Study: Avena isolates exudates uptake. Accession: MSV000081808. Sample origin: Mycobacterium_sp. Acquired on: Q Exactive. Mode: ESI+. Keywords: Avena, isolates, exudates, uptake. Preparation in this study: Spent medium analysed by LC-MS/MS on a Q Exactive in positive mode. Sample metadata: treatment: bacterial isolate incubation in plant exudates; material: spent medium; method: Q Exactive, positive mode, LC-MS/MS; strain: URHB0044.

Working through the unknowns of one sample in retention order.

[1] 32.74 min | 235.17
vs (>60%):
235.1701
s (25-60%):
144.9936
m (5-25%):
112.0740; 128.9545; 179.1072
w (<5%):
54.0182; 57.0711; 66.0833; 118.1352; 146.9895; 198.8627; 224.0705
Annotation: Low-mass fragments fit 118.1352 C5H16N3+. No confident formula. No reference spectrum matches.

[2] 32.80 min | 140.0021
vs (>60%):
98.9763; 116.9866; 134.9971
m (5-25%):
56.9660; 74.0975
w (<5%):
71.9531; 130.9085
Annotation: Likely inorganic or metal-containing ion.

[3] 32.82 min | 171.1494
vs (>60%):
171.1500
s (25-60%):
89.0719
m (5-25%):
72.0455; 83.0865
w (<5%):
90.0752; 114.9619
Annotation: Low-mass fragments fit 89.0719 C3H9N2O+, 83.0865 C6H11+, 72.0455 C3H6NO+. No confident formula. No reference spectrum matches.

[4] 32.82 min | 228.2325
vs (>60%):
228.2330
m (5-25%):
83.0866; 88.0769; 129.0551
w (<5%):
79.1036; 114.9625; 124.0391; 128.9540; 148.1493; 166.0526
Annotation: Low-mass fragments fit 88.0769 C4H10NO+, 83.0866 C6H11+. No confident formula. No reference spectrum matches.

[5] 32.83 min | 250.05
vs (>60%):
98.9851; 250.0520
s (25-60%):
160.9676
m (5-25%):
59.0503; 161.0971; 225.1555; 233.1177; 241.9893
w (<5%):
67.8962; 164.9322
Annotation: Likely inorganic or metal-containing ion.

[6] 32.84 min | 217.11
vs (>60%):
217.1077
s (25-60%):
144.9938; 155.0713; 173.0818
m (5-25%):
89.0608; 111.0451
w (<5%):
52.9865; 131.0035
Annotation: Low-mass fragments fit 155.0713 C8H11O3+, 111.0451 C6H7O2+, 89.0608 C4H9O2+. No confident formula. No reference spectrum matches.

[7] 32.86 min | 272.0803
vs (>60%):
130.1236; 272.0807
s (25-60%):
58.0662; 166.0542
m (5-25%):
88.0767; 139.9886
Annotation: Low-mass fragments fit 130.1236 C7H16NO+, 88.0767 C4H10NO+, 58.0662 C3H8N+. No confident formula. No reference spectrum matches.

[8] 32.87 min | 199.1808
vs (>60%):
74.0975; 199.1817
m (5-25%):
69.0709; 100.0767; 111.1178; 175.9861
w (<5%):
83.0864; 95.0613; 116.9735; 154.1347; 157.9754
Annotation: Low-mass fragments fit 111.1178 C8H15+, 100.0767 C5H10NO+, 74.0975 C4H12N+, 69.0709 C5H9+. No confident formula. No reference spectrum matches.
